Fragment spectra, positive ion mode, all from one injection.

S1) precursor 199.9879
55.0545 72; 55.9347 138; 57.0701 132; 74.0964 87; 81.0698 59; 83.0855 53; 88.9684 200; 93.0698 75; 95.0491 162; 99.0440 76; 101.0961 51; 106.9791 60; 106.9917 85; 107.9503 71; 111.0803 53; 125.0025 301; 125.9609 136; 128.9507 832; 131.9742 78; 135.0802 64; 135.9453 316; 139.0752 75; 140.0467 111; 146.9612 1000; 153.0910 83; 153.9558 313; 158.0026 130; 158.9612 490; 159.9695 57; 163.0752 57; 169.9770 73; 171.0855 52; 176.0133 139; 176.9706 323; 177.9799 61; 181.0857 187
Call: Likely iron adduct ion: FeC5H8N2O3+. RT 0.9 min.

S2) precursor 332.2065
86.0964 27; 105.0332 73 <C7H5O+>; 113.0595 27; 130.9663 25; 137.0596 538 <C8H9O2+>; 139.0387 33; 148.9769 61; 149.0595 1000 <C9H9O2+>; 150.0631 65; 167.0701 598 <C9H11O3+>; 183.0806 32; 188.9243 37; 210.9232 27; 211.0751 48; 228.9339 38; 243.1013 29; 288.0984 60; 308.8994 40; 332.2097 29 <precursor>
Call: Ion C16H30NO6+, likely [M+NH4]+ of C16H26O6; structure open. A better scan would help confirm this. RT 0.9 min.

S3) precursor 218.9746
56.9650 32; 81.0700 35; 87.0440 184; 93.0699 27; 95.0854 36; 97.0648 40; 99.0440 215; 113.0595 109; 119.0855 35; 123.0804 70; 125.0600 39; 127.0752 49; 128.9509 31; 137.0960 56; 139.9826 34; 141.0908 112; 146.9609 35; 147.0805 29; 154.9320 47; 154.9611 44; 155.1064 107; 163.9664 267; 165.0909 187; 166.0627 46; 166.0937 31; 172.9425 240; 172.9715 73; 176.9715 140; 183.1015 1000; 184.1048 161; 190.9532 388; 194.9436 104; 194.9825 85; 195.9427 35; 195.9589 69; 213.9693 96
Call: Formula: undetermined. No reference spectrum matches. RT 1.0 min.

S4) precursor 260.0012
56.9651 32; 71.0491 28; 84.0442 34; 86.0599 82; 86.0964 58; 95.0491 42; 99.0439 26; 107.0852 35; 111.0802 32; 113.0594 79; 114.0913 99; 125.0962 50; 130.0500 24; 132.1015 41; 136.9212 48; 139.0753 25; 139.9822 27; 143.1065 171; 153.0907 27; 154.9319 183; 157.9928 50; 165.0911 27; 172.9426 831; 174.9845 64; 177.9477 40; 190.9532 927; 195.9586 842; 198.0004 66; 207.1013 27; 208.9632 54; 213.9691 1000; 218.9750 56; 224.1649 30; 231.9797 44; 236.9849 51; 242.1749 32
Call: Formula: undetermined. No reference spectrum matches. RT 1.0 min.

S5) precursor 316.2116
57.0702 14; 62.0603 20; 81.0699 24 <C6H9+>; 84.0807 25 <C5H10N+>; 85.0647 31 <C5H9O+>; 87.0440 59 <C4H7O2+>; 99.0439 16; 102.0913 349 <C5H12NO+>; 115.0388 35 <C5H7O3+>; 123.1167 96 <C9H15+>; 128.1068 14; 144.0656 12; 149.0597 49 <C9H9O2+>; 150.0630 42; 159.0650 106 <C7H11O4+>; 175.0966 16; 176.0916 151 <C7H14NO4+>; 184.1697 18; 216.1229 560 <C10H18NO4+>; 217.1263 35; 260.1491 13; 316.2114 1000 <precursor>
Call: [M+H]+ of C16H29NO5; best candidate, uncertain: COC(=O)CCC(=O)OCCN1C(C)(C)CC(O)CC1(C)C. RT 1.0 min.
Chance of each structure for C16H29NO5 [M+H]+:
0.63 COC(=O)CCC(=O)OCCN1C(C)(C)CC(O)CC1(C)C
0.06 C=C(CC(=O)OC)OOCCN1C(C)(C)CC(O)CC1(C)C
0.03 COC(=O)CCC(=O)OCCN1C(C)(C)CCC(O)C1(C)C
0.28 none of these

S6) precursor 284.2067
87.0441 34; 89.0597 1000 <C4H9O2+>; 90.0630 67; 103.0390 64 <C4H7O3+>; 103.0752 21; 107.0703 37; 133.0859 544 <C6H13O3+>; 134.0892 50; 139.9821 22; 151.0965 30; 161.0598 24; 162.9984 23; 164.9201 21; 177.1121 114; 178.1150 21; 195.1230 30; 221.1016 43; 225.0912 43; 239.1488 475 <C10H23O6+>; 240.1520 31; 253.0858 188
Call: [M+NH4]+ of C12H26O6; best candidate, uncertain: 3,6,9,12,15-Pentaoxaheptadecan-1-ol, CCOCCOCCOCCOCCOCCO. Likely class: Organooxygen compounds. RT 1.0 min.
Chance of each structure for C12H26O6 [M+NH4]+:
0.53 3,6,9,12,15-Pentaoxaheptadecan-1-ol, CCOCCOCCOCCOCCOCCO
0.47 none of these

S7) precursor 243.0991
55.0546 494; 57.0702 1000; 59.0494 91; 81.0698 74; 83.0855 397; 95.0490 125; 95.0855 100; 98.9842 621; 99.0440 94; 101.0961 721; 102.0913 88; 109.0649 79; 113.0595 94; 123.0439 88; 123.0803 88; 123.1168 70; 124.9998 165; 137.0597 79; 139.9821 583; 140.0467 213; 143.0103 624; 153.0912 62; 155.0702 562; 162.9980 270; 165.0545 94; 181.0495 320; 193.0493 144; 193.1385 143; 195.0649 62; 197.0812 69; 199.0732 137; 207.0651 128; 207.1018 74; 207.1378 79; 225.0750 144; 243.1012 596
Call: Candidate ion formulas, none certain: C8H20O6P+, score 0.58. If right, neutral C8H19O6P, [M+H]+. If C8H20O6P+: peaks explained: 199.0732 C6H16O5P+, 155.0702 C8H11O3+, 143.0103 C2H8O5P+, 137.0597 C8H9O2+, 124.9998 C2H6O4P+, 123.0803 C8H11O+, 123.0439 C7H7O2+, 113.0595 C6H9O2+, 109.0649 C7H9O+, 101.0961 C6H13O+, 99.0440 C5H7O2+, 98.9842 H4O4P+, 95.0855 C7H11+, 95.0490 C6H7O+, 83.0855 C6H11+, 81.0698 C6H9+, 59.0494 C3H7O+, 57.0702 C4H9+, 55.0546 C4H7+. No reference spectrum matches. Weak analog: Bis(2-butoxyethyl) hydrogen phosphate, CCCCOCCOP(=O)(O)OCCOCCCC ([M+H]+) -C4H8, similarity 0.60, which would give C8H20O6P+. RT 1.0 min.

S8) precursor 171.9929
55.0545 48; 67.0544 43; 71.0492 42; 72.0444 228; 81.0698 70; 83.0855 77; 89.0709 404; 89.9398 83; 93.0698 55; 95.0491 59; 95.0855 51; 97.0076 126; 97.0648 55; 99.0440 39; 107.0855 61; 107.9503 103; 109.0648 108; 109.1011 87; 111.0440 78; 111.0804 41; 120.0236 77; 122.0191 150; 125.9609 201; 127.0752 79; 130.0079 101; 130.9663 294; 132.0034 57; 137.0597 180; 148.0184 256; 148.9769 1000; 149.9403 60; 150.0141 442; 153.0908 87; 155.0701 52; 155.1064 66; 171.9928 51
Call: Reads as inorganic or metal-containing ion. RT 1.0 min.

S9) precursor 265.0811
81.0698 29 <C6H9+>; 87.0438 39 <C4H7O2+>; 93.0700 26 <C7H9+>; 95.0492 35 <C6H7O+>; 95.0855 24 <C7H11+>; 97.0649 19; 99.0438 30 <C5H7O2+>; 101.0595 21; 109.0645 37 <C7H9O+>; 119.0855 28; 120.0808 19; 121.0649 21; 121.1009 21; 135.0804 45; 137.0960 19; 141.0886 38 <C6H14NaO2+>; 145.1012 22; 146.9817 534 <C2H5NaO4P+>; 159.0804 24; 159.1164 29; 161.0961 32; 164.9921 111 <C2H7NaO5P+>; 165.0912 28; 175.0747 41; 187.1117 34; 189.0906 20; 193.0861 23; 201.1282 30; 203.0441 65 <C6H13NaO4P+>; 203.1067 27; 207.0654 32; 223.0941 81; 224.0966 23; 229.1223 31; 247.1322 54; 265.0811 1000 <precursor>
Call: Ion C8H19NaO6P+, likely [M+Na]+ of C8H19O6P; structure open. RT 1.0 min.
Chance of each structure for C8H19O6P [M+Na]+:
0.42 2-butoxyethyl 2-hydroxyethyl hydrogen phosphate, CCCCOCCOP(=O)(O)OCCO
0.58 none of these

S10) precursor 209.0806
55.0182 345 <C3H3O+>; 59.0493 160 <C3H7O+>; 71.0491 136 <C4H7O+>; 84.9596 479; 89.0597 167 <C4H9O2+>; 93.0698 130 <C7H9+>; 95.0491 130 <C6H7O+>; 99.0439 159 <C5H7O2+>; 103.0753 120; 107.0854 140 <C8H11+>; 109.0647 201 <C7H9O+>; 121.0647 221 <C8H9O+>; 121.1011 127 <C9H13+>; 123.0803 276 <C8H11O+>; 133.1012 139; 143.9968 238; 148.0181 142; 149.0596 310 <C9H9O2+>; 149.0960 260; 151.0751 339 <C9H11O2+>; 151.1114 188; 157.9923 122; 163.0753 112 <C10H11O2+>; 166.0625 214 <C9H10O3+•>; 167.9767 236; 169.0493 276 <C8H9O4+>; 177.0545 632 <C10H9O3+>; 178.0622 335 <C10H10O3+•>; 181.0855 135 <C10H13O3+>; 185.9873 329; 186.9650 161; 191.0699 252 <C11H11O3+>; 191.1055 198; 191.1429 116; 194.0572 314 <C10H10O4+•>; 209.0799 1000 <precursor>
Call: [M+H]+ of C11H12O4; best candidate, uncertain: Sinapaldehyde, COc1cc(C=CC=O)cc(OC)c1O. RT 1.1 min.
Chance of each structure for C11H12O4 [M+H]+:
0.55 Sinapaldehyde, COc1cc(C=CC=O)cc(OC)c1O
0.45 none of these

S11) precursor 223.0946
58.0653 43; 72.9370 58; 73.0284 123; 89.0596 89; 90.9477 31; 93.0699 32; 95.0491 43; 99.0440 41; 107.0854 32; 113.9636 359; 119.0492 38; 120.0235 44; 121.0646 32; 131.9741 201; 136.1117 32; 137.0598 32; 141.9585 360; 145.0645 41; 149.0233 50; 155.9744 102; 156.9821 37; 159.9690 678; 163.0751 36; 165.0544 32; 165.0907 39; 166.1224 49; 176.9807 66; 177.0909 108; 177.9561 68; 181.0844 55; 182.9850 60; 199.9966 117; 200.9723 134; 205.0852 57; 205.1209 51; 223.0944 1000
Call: Best ion formula, uncertain: C10H16NaO4+. Another ion of the same compound would help confirm this. Some main peaks are unassigned, so the spectrum may be mixed. RT 1.1 min.

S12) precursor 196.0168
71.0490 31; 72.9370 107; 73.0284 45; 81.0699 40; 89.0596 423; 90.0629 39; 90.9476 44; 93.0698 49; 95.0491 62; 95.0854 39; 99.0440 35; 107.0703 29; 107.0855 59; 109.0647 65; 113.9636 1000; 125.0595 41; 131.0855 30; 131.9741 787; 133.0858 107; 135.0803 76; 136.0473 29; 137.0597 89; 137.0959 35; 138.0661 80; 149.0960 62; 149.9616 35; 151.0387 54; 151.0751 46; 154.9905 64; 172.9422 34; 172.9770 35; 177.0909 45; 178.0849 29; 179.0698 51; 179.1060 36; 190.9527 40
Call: Likely iron adduct ion: FeC6H10N3O+. RT 1.1 min.

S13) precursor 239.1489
59.0494 75 <C3H7O+>; 71.0492 30; 73.0284 43 <C3H5O2+>; 81.0698 51 <C6H9+>; 84.0446 41; 87.0441 38; 89.0596 1000 <C4H9O2+ (*CCOCCO)>; 95.0491 63 <C6H7O+>; 95.0855 59 <C7H11+>; 99.0440 54 <C5H7O2+>; 105.0334 141 <C7H5O+>; 107.0703 43 <C4H11O3+ (*OCCOCCO)>; 107.0855 32; 109.0648 35; 109.1011 35; 111.0803 127 <C7H11O+>; 123.0804 33; 128.1066 82; 133.0858 455 <C6H13O3+ (*CCOCCOCCO)>; 135.0804 39; 137.0592 34; 151.0759 34; 153.0907 36; 155.0704 41 <C8H11O3+>; 161.0959 33; 163.0753 138; 175.0744 34; 177.1124 56 <C8H17O4+ (*CCOCCOCCOCCO)>; 179.0697 71; 179.1055 39; 181.0860 33; 193.0855 57; 195.1226 170 <C8H19O5+>; 221.0805 82; 221.1159 61; 239.1482 103 <precursor>
Call: [M+H]+ of C10H22O6, probably pentaethylene glycol, OCCOCCOCCOCCOCCO. RT 1.1 min.
Chance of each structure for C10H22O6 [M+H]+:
0.84 pentaethylene glycol, OCCOCCOCCOCCOCCO
0.16 none of these

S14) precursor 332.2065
105.0333 64 <C7H5O+>; 113.0598 53 <C6H9O2+>; 137.0597 590 <C8H9O2+>; 139.0390 33; 148.9772 31; 149.0596 1000 <C9H9O2+>; 150.0629 55; 153.0548 23; 167.0702 681 <C9H11O3+>; 211.0753 26; 288.0993 61; 303.1227 29; 308.9001 26; 332.2079 72 <precursor>
Call: Ion C16H30NO6+, likely [M+NH4]+ of C16H26O6; structure open. A better scan would help confirm this. RT 1.1 min.

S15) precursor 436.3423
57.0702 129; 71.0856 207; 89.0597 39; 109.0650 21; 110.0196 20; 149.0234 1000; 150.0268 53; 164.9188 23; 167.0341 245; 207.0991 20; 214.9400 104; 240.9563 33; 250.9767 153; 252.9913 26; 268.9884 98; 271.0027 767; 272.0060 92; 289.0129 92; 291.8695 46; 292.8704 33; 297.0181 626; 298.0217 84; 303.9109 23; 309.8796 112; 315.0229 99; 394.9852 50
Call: Ion C26H46NO4+, likely [M+NH4]+ of C26H42O4; structure open. Some main peaks are unassigned, so the spectrum may be mixed. RT 1.1 min.

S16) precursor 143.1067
55.0545 148 <C4H7+>; 57.0701 83 <C4H9+>; 67.0543 45 <C5H7+>; 69.0336 100 <C4H5O+>; 69.0699 84 <C5H9+>; 70.0650 56; 71.0492 892 <C4H7O+>; 73.0284 50 <C3H5O2+>; 73.0648 121 <C4H9O+>; 79.0178 165; 79.0541 55 <C6H7+>; 81.0698 78 <C6H9+>; 83.0491 138 <C5H7O+>; 83.0855 151 <C6H11+>; 84.0442 47; 84.9596 41; 85.0283 71 <C4H5O2+>; 85.0647 474 <C5H9O+>; 88.0230 120; 97.0076 118; 97.0284 66; 97.0648 170 <C6H9O+>; 97.1011 289 <C7H13+>; 98.0600 198; 98.0680 43; 98.0964 39; 102.0129 46; 107.0854 468 <C8H11+>; 120.0235 1000; 125.0233 305; 125.0595 74; 125.0960 492 <C8H13O+>; 126.0548 40; 126.0995 41; 126.1275 44; 143.1066 281 <precursor>
Call: Ion formula C8H15O2+; adduct and structure open. RT 1.1 min.

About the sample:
Source given for the study: built environment
Mass spectrometer: Q Exactive
Sample metadata: method: C18 positive ESI Q Exactive Plus; setting: teaching building; material: metal surface swab; surface location: floor_addIfOfficeOrLab; extract: 50% ethanol
Dataset: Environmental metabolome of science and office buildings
Keywords: built environment
Repository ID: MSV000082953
